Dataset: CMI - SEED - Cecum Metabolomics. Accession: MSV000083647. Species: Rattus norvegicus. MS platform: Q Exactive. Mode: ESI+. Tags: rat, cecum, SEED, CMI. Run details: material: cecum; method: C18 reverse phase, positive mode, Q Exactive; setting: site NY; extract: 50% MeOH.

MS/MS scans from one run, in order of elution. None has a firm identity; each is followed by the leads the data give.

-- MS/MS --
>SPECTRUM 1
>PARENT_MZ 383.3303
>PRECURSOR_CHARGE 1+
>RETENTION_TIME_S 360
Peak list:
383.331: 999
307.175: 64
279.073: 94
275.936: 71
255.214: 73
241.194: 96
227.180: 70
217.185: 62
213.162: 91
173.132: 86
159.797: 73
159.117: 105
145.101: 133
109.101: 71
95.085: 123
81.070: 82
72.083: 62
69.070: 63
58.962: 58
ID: Ion formula probably C27H43O+. Class: Steroids and steroid derivatives.
Assigned peaks: m/z 383.331 C27H43O+ (precursor); m/z 241.194 C18H25+; m/z 173.132 C13H17+; m/z 159.117 C12H15+; m/z 145.101 C11H13+; m/z 109.101 C8H13+; m/z 95.085 C7H11+; m/z 81.070 C6H9+; m/z 69.070 C5H9+
Chance of each structure: C=C(C)CC=CC(C)C1CCC2C3CC=C4CC(O)CCC4(C)C3CCC12C as [M+H]+: 0.08; 20,22-dihydroxycholesterol, CC(C)CCC(O)C(C)(O)C1CCC2C3CC=C4CC(O)CCC4(C)C3CCC21C as [M+H-2H2O]+: 0.06; CC(C)=CCCC(C)C1CCC2C3CC=C4C5C(O)CCC4(C)C3C5CC12C as [M+H]+: 0.05; CC(C)=CCCC(C)C1CCC2C3=C(CCC21C)C1(C)C(=CC3)CCCC1O as [M+H]+: 0.04; other: 0.77

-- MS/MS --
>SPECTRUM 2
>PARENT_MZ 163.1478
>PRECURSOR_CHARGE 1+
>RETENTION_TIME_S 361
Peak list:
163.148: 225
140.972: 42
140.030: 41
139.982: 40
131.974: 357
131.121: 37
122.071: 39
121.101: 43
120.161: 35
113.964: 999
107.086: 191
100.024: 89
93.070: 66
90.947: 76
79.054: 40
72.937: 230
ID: Ion formula probably C12H19+. The call may need more than this one scan. Much of the strong signal is not assigned to this ion.

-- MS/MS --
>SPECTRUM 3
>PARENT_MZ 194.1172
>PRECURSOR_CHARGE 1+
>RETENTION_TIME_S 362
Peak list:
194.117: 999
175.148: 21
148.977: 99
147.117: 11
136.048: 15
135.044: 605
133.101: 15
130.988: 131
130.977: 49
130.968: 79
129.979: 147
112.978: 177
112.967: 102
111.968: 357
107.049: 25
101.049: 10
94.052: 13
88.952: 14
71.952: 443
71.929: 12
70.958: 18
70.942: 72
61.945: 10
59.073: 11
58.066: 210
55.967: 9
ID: Likely formula C11H16NO2 ([M]+, ion C11H16NO2+).

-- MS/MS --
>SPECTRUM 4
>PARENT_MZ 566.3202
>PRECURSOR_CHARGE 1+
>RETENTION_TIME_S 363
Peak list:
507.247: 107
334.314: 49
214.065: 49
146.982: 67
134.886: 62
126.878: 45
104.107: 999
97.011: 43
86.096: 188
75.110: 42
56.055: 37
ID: A weak lead: LPC 20:4, C28H50NO7P, [M+Na]+.
Assigned peaks: m/z 507.247 C25H41NaO7P+; m/z 146.982 C2H5NaO4P+; m/z 104.107 C5H14NO+; m/z 86.096 C5H12N+

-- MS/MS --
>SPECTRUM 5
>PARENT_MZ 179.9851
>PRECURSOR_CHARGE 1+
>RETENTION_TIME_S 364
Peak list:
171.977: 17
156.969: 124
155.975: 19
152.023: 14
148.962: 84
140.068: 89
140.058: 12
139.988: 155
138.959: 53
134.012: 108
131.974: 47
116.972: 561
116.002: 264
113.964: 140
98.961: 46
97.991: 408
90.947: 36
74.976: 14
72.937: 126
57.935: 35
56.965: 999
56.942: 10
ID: Likely inorganic or metal-containing ion.

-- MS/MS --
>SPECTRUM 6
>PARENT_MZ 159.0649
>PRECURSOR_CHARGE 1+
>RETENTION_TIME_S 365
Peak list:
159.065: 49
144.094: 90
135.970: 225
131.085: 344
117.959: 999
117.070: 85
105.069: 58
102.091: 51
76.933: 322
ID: Likely inorganic or metal-containing ion. A better scan would help confirm this.

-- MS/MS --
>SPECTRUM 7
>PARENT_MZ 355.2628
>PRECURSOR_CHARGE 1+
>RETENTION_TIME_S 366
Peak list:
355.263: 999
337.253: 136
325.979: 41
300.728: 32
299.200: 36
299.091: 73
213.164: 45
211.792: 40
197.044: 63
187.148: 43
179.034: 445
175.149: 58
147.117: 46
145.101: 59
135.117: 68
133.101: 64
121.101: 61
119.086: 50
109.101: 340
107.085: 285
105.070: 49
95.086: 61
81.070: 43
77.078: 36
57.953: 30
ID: Composition C24H35O2+; not identified further.
Assigned peaks: m/z 355.263 C24H35O2+ (precursor); m/z 337.253 C24H33O+; m/z 299.200 C20H27O2+; m/z 213.164 C16H21+; m/z 187.148 C14H19+; m/z 175.149 C13H19+; m/z 147.117 C11H15+; m/z 145.101 C11H13+; m/z 135.117 C10H15+; m/z 133.101 C10H13+; m/z 121.101 C9H13+; m/z 119.086 C9H11+; m/z 109.101 C8H13+; m/z 107.085 C8H11+; m/z 105.070 C8H9+; m/z 95.086 C7H11+; m/z 81.070 C6H9+

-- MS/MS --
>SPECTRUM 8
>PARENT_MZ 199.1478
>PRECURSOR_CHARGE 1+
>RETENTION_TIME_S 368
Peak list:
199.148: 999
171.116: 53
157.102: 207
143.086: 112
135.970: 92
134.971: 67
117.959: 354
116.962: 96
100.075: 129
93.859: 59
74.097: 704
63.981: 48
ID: Composition C15H19+; not identified further. A better scan would help confirm this.
